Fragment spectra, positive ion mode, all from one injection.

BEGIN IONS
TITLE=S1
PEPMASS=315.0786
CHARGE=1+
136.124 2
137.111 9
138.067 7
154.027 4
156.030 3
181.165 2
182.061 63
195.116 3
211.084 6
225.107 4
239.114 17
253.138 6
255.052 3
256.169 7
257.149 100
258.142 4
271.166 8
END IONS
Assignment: The ion is C10H16N2NaO8+. This scan alone may not settle the call. Some main peaks are unassigned, so the spectrum may be mixed. Retention time: 3.3 min.

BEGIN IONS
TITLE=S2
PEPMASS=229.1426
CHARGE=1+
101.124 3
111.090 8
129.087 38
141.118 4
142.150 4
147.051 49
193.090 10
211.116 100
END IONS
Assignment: Ion formula probably C12H21O4+. This scan alone may not settle the call. Some main peaks are unassigned, so the spectrum may be mixed. Retention time: 7.6 min.

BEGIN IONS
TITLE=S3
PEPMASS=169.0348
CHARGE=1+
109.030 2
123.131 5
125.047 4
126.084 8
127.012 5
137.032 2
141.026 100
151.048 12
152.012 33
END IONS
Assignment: Ion formula probably C5H5N4O3+. This scan alone may not settle the call. Some main peaks are unassigned, so the spectrum may be mixed. Retention time: 3.7 min.

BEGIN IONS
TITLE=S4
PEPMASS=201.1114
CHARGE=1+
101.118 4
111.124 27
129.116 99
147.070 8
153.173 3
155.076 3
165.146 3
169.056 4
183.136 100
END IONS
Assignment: Ion formula probably C10H17O4+. This scan alone may not settle the call. Some main peaks are unassigned, so the spectrum may be mixed. Retention time: 7.6 min.

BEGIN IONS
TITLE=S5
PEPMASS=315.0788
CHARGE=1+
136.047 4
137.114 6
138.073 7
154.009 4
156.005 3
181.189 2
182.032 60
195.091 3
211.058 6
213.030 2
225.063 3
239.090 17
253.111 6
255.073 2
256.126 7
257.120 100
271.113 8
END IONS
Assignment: Ion formula probably C10H16N2NaO8+. This scan alone may not settle the call. Some main peaks are unassigned, so the spectrum may be mixed. Retention time: 4.1 min.

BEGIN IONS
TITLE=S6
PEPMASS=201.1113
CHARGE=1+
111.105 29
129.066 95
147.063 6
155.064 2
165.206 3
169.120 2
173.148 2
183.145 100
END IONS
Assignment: Ion formula probably C10H17O4+. This scan alone may not settle the call. Some main peaks are unassigned, so the spectrum may be mixed. Retention time: 5.4 min.

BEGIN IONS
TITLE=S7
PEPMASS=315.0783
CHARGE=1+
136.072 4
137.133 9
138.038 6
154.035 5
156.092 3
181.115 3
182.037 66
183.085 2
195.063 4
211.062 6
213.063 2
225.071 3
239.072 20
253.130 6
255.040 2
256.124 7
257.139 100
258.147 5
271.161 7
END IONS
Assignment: Ion formula probably C10H16N2NaO8+. This scan alone may not settle the call. Some main peaks are unassigned, so the spectrum may be mixed. Retention time: 2.6 min.

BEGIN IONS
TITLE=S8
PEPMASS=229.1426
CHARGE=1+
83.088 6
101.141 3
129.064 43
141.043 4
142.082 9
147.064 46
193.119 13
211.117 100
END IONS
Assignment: The ion is C12H21O4+. This scan alone may not settle the call. Some main peaks are unassigned, so the spectrum may be mixed. Retention time: 6.0 min.

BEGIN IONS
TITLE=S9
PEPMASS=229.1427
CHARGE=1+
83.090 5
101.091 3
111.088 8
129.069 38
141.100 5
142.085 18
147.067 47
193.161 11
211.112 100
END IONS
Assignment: Ion formula probably C12H21O4+. This scan alone may not settle the call. Some main peaks are unassigned, so the spectrum may be mixed. Retention time: 5.0 min.

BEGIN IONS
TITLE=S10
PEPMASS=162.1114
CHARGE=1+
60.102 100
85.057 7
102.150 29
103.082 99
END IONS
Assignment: Ion formula probably C7H16NO3+. This scan alone may not settle the call. Some main peaks are unassigned, so the spectrum may be mixed. Retention time: 2.2 min.

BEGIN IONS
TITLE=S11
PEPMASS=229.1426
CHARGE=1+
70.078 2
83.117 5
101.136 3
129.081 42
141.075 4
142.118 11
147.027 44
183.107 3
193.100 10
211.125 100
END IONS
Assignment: Ion formula probably C12H21O4+. This scan alone may not settle the call. Some main peaks are unassigned, so the spectrum may be mixed. Retention time: 5.4 min.

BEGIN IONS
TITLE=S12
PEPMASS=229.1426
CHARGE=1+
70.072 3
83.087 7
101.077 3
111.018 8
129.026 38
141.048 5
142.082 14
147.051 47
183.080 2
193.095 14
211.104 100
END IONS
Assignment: Ion formula probably C12H21O4+. This scan alone may not settle the call. Some main peaks are unassigned, so the spectrum may be mixed. Retention time: 4.5 min.

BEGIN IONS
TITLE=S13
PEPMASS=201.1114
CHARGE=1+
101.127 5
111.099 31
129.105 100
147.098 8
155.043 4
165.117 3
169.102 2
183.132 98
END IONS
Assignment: Ion formula probably C10H17O4+. This scan alone may not settle the call. Some main peaks are unassigned, so the spectrum may be mixed. Retention time: 7.0 min.

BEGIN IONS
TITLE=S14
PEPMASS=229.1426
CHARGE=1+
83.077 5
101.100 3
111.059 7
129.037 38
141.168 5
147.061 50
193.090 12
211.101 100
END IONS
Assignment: Ion formula probably C12H21O4+. This scan alone may not settle the call. Some main peaks are unassigned, so the spectrum may be mixed. Retention time: 7.0 min.

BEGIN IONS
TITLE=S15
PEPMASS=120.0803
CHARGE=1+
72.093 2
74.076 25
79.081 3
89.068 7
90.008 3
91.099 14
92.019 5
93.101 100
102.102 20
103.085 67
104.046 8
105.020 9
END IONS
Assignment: Ion formula probably C8H10N+. This scan alone may not settle the call. Some main peaks are unassigned, so the spectrum may be mixed. Retention time: 7.8 min.

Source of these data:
Organism: Homo sapiens
Acquired on: LTQ Orbitrap Velos (Thermo Scientific)
Preparation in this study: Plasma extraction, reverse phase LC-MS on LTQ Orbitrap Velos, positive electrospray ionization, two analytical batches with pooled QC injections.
Material: maternal plasma
Project: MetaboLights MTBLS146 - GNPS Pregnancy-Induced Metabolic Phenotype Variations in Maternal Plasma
